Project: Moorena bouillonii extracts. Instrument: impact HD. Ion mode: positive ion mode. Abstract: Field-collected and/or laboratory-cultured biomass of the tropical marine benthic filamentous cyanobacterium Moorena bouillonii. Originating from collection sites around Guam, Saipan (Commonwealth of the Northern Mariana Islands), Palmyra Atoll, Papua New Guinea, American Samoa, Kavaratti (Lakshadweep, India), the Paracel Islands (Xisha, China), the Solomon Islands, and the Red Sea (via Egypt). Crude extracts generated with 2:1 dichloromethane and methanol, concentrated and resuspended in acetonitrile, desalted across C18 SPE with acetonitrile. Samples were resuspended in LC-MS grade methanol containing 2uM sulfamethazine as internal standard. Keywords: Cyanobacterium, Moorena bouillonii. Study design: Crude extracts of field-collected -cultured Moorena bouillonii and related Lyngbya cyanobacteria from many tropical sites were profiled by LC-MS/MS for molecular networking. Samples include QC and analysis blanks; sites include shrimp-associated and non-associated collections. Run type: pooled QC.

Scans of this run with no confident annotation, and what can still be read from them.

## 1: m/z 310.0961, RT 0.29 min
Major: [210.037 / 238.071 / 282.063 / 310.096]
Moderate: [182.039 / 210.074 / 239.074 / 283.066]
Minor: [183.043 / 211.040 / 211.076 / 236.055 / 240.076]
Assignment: Mass differences fit C2H4 to 282.063. Ranked ion formulas (unconfirmed): C11H20NO7S+ (score 0.52, explains 56%). If right, neutral C11H19NO7S, [M+H]+. Assuming C11H20NO7S+: peaks explained: 282.063 C9H16NO7S+, 238.071 C11H12NO5+. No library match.

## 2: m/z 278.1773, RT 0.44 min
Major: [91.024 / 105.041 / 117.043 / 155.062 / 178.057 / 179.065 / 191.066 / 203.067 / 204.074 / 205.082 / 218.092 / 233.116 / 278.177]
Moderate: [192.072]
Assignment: No formula scored well. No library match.

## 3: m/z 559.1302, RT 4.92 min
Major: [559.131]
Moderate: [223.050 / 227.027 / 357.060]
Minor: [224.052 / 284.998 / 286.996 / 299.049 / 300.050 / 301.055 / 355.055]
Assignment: Best ion formula, uncertain: C26H25ClN6NaO3S+. A better scan would help confirm this.
Possible structures for C26H25ClN6O3S [M+Na]+ (probability): N#CCCN(C1CCCC1)S(=O)(=O)c1ccc(Nc2ncc3c(n2)-c2ccc(Cl)cc2NC(=O)C3)cc1, p=0.08; [C-]#[N+]CCN(C1CCCC1)S(=O)(=O)c1ccc(Nc2ncc3c(n2)-c2ccc(Cl)cc2NC(=O)C3)cc1, p=0.03; not listed, p=0.89

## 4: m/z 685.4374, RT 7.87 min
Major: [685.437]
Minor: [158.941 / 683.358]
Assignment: Best ion formula, uncertain: C42H63NaO4P+. This ion alone may not settle the call.

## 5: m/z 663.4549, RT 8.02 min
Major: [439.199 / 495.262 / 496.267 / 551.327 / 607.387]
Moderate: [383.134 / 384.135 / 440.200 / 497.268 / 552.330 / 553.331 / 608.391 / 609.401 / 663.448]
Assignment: Composition C42H64O4P+; not identified further. A better scan would help confirm this.

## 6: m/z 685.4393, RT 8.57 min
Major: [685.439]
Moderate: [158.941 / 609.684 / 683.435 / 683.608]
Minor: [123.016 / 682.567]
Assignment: Best ion formula, uncertain: C42H63NaO4P+. This ion alone may not settle the call.

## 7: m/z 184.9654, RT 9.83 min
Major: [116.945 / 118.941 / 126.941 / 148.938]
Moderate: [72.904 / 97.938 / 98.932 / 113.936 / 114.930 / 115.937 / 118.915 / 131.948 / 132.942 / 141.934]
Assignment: Reads as inorganic or metal-containing ion.
